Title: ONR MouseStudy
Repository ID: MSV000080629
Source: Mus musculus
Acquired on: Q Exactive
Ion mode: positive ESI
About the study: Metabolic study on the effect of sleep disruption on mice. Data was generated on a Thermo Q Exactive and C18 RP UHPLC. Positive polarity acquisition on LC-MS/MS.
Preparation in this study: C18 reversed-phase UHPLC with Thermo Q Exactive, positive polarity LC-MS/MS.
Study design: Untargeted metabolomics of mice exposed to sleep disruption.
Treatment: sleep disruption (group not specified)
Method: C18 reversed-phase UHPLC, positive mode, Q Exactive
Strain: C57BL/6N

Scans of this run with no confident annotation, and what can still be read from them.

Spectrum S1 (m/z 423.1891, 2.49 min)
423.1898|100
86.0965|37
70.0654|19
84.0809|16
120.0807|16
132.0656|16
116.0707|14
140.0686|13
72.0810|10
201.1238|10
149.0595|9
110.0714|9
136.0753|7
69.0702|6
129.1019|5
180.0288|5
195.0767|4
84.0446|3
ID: Ion C22H28N2NaO5+, likely [M+Na]+ of C22H28N2O5; structure open. Another ion of the same compound would help confirm this. (p = 0.77).
Annotated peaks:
- 423.1898 C22H28N2NaO5+ (precursor)
- 180.0288 C8H6NO4+
- 149.0595 C9H9O2+
- 140.0686 C5H11NNaO2+
- 136.0753 C8H10NO+
- 132.0656 C5H10NO3+
- 129.1019 C6H13N2O+
- 120.0807 C8H10N+
- 116.0707 C5H10NO2+
- 86.0965 C5H12N+
- 84.0809 C5H10N+
- 84.0446 C4H6NO+
- 72.0810 C4H10N+
- 70.0654 C4H8N+
- 69.0702 C5H9+

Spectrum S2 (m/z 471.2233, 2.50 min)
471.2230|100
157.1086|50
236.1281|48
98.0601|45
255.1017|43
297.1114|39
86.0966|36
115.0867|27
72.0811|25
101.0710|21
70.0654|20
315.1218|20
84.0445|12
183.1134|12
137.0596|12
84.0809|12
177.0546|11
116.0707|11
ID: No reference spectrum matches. Formula: undetermined. By mass alone: 116.0707 C5H10NO2+, 115.0867 C5H11N2O+, 101.0710 C4H9N2O+, 86.0966 C5H12N+, 84.0809 C5H10N+, 84.0445 C4H6NO+, 72.0811 C4H10N+, 70.0654 C4H8N+. Often a marker: 86.0966 (leucine or isoleucine immonium), 84.0809 (lysine or pipecolate immonium), 84.0445 (glutamate or glutamine fragment); isomers are possible.

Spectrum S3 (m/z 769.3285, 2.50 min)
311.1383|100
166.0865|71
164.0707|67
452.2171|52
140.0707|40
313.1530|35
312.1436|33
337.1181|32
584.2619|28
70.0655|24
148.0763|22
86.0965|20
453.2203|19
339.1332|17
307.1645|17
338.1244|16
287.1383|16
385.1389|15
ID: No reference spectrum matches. Formula: undetermined. By mass alone: 86.0965 C5H12N+, 70.0655 C4H8N+. Often a marker: 86.0965 (leucine or isoleucine immonium), 70.0655 (proline immonium); isomers are possible.
